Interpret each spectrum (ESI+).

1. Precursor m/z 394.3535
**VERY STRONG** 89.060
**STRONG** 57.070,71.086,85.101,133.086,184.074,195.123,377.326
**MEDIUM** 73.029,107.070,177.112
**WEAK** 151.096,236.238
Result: By mass alone: 133.086 C6H13O3+, 107.070 C4H11O3+, 89.060 C4H9O2+, 85.101 C6H13+, 73.029 C3H5O2+, 71.086 C5H11+, 57.070 C4H9+. Commonly read as 133.086 (polyethylene glycol unit), 89.060 (polyethylene glycol unit), though other structures fit. No formula scored well. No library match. Eluted at 882 s.

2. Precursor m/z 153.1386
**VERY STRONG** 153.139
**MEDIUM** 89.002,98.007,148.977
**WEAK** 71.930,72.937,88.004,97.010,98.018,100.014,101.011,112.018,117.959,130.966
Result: Best ion formula, uncertain: C9H17N2+. This ion alone may not settle the call. Eluted at 882 s.

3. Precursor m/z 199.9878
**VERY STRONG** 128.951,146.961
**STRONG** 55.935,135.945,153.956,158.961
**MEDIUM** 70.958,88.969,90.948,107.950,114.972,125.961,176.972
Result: Reads as inorganic or metal-containing ion. Eluted at 883 s.

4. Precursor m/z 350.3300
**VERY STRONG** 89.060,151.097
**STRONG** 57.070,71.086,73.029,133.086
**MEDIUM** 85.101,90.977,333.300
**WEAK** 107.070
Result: By mass alone: 133.086 C6H13O3+, 89.060 C4H9O2+, 85.101 C6H13+, 73.029 C3H5O2+, 71.086 C5H11+, 57.070 C4H9+. Commonly read as 133.086 (polyethylene glycol unit), 89.060 (polyethylene glycol unit), though other structures fit. No formula scored well. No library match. Eluted at 884 s.

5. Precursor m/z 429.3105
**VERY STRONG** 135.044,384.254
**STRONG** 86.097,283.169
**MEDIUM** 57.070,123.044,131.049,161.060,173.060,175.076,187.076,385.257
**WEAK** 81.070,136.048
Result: Best ion formula, uncertain: C26H41N2O3+. Eluted at 886 s.
Peak assignments: 384.254 C24H34NO3+; 283.169 C19H23O2+; 187.076 C12H11O2+; 175.076 C11H11O2+; 173.060 C11H9O2+; 161.060 C10H9O2+; 135.044 C8H7O2+; 131.049 C9H7O+; 123.044 C7H7O2+; 86.097 C5H12N+; 81.070 C6H9+; 57.070 C4H9+

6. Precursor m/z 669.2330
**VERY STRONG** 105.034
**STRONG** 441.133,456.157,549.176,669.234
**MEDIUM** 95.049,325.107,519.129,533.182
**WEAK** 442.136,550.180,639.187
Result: Candidate ion formulas, none certain: C38H37O11+ (93% of fragment height). Top candidate: [M+H]+ of C38H36O11. Under C38H37O11+: fragment formulas: 639.187 C36H31O11+, 549.176 C30H29O10+, 533.182 C30H29O9+, 519.129 C28H23O10+, 441.133 C27H21O6+, 325.107 C19H17O5+, 105.034 C7H5O+, 95.049 C6H7O+. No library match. Eluted at 887 s.

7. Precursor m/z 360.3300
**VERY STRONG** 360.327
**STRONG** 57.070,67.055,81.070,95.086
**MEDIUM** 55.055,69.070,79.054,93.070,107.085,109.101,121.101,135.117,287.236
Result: By mass alone: 135.117 C10H15+, 121.101 C9H13+, 109.101 C8H13+, 107.085 C8H11+, 95.086 C7H11+, 93.070 C7H9+, 81.070 C6H9+, 79.054 C6H7+, 69.070 C5H9+, 67.055 C5H7+, 57.070 C4H9+, 55.055 C4H7+. No formula scored well. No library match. Eluted at 888 s.

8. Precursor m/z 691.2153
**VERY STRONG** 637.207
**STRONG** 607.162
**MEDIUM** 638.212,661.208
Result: Candidate ion formulas, none certain: C40H35O11+ (70% of fragment height). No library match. Eluted at 889 s.

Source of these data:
Mass spectrometer: Q-Exactive plus
Run type: standard
Material: NIH standard mixture
Method: MS1 resolution 35K, TOP4
Dose: concentration level 1
Data set: MassFuser evaluation - NIH and NIST datasets
Keywords: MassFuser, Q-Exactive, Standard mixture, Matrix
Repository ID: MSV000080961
